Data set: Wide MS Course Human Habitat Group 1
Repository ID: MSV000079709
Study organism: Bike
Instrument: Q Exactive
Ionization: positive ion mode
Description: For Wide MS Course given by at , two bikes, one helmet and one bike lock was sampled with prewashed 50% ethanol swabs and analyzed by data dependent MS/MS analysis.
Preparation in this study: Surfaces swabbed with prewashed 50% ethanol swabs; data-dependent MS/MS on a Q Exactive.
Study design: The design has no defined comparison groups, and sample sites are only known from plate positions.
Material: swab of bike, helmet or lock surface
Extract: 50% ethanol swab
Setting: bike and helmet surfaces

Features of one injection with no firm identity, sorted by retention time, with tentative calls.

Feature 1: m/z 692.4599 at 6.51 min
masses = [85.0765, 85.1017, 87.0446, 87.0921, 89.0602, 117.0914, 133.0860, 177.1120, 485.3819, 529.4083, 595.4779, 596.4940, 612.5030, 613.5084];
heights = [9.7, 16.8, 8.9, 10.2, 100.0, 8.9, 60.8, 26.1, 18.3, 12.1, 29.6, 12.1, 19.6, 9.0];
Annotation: Best ion formula, uncertain: C35H66NO12+. The call may need more than this one scan. Estimated probability 0.64.
Ranked candidates for C35H62O12 [M+NH4]+: CCCCCCCCc1ccc(OCCOCCOCCOCCOCCOCCOCCOCCOCCOCCC(=O)O)cc1: 0.10; CCCCCCCCc1ccc(OCCOCCOCCOCCOCCOCCOCCOCCOCCOCC(=O)OC)cc1: 0.03; not listed: 0.87
Peak formulas, by exact mass: 85.1017 = C6H13+; 87.0446 = C4H7O2+; 89.0602 = C4H9O2+; 117.0914 = C6H13O2+; 133.0860 = C6H13O3+; 177.1120 = C8H17O4+; 485.3819 = C28H53O6+; 529.4083 = C30H57O7+

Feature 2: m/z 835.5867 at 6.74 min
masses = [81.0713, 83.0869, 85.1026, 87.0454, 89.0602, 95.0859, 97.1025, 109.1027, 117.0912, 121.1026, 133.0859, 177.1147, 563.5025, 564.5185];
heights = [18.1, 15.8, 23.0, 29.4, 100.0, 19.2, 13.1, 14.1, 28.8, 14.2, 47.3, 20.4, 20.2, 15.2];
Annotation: By mass alone: 133.0859 C6H13O3+, 117.0912 C6H13O2+, 95.0859 C7H11+, 89.0602 C4H9O2+. No confident formula. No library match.

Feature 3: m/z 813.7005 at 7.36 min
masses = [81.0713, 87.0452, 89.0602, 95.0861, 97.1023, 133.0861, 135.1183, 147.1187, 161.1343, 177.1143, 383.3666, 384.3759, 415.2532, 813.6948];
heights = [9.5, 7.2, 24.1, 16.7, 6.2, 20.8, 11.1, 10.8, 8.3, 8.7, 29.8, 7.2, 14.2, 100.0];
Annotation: Best ion formula, uncertain: C52H93O6+. This scan alone may not settle the call. Estimated probability 0.63.
Peak formulas, by exact mass: 95.0861 = C7H11+; 383.3666 = C28H47+; 384.3759 = C28H48+•; 813.6948 = C52H93O6+ (precursor)

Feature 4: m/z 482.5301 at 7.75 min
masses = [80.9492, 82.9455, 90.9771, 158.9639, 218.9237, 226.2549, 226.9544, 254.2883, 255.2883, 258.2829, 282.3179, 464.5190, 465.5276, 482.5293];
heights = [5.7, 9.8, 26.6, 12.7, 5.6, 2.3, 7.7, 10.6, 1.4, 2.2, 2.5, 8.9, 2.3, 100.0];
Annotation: Best ion formula, uncertain: C32H68NO+. This scan alone may not settle the call.

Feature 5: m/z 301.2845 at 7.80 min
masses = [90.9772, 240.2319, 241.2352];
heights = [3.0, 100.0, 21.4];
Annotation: Best ion formula, uncertain: C17H37N2O2+. The call may need more than this one scan. Estimated probability 0.66.
Ranked candidates for C17H36N2O2 [M+H]+: lauramidopropyl dimethylamine oxide, CCCCCCCCCCCC(=O)NCCC[N+](C)(C)[O-]: 0.18; not listed: 0.82
Peak formulas, by exact mass: 240.2319 = C15H30NO+ (C2H7NO lost)
